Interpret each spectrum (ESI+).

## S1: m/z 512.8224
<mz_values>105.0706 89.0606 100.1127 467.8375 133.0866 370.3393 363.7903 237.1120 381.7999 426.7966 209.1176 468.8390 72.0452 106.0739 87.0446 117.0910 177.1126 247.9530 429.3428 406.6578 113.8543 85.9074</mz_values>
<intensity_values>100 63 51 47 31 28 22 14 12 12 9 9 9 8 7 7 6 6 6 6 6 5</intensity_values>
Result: Small ions: 133.0866 C6H13O3+, 105.0706 C8H9+, 100.1127 C6H14N+, 89.0606 C4H9O2+, 87.0446 C4H7O2+, 72.0452 C3H6NO+. Commonly read as 133.0866 (polyethylene glycol unit), 89.0606 (polyethylene glycol unit), though other structures fit. Formula: undetermined. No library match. RT 13.3 min.

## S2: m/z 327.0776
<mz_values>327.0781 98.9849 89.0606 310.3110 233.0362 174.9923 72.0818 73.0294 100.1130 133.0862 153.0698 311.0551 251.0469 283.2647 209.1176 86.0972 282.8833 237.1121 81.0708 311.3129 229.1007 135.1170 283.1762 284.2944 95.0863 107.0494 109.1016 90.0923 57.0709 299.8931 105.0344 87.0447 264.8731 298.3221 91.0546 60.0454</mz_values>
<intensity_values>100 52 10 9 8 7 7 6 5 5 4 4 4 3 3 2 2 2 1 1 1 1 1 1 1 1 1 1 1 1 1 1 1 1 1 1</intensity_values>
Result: Small ions: 100.1130 C6H14N+, 89.0606 C4H9O2+, 73.0294 C3H5O2+, 72.0818 C4H10N+. Commonly read as 89.0606 (polyethylene glycol unit), though other structures fit. Formula: undetermined. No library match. RT 13.2 min.

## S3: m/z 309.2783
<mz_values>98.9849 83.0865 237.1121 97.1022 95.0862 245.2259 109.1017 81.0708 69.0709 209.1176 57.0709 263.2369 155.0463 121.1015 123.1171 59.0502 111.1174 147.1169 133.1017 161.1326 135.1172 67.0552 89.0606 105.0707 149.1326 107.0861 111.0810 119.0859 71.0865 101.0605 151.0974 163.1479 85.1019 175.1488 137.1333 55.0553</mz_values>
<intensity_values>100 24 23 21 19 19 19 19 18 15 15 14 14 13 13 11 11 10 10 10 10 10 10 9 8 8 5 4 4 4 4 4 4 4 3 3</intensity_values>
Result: Composition C20H37O2+; not identified further. Estimated probability 0.99. RT 13.4 min.
Annotated peaks: m/z 263.2369 C18H31O+; m/z 163.1479 C12H19+; m/z 161.1326 C12H17+; m/z 149.1326 C11H17+; m/z 147.1169 C11H15+; m/z 135.1172 C10H15+; m/z 133.1017 C10H13+; m/z 123.1171 C9H15+; m/z 121.1015 C9H13+; m/z 119.0859 C9H11+; m/z 111.1174 C8H15+; m/z 111.0810 C7H11O+; m/z 109.1017 C8H13+; m/z 107.0861 C8H11+; m/z 105.0707 C8H9+; m/z 101.0605 C5H9O2+; m/z 97.1022 C7H13+; m/z 95.0862 C7H11+; m/z 83.0865 C6H11+; m/z 81.0708 C6H9+; m/z 71.0865 C5H11+; m/z 69.0709 C5H9+; m/z 67.0552 C5H7+; m/z 59.0502 C3H7O+; m/z 57.0709 C4H9+

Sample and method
Mass spectrometer: Q Exactive
Run type: blank
Title: Fusarium
Tags: Co-Culture 10% ICI 100% ICI
MassIVE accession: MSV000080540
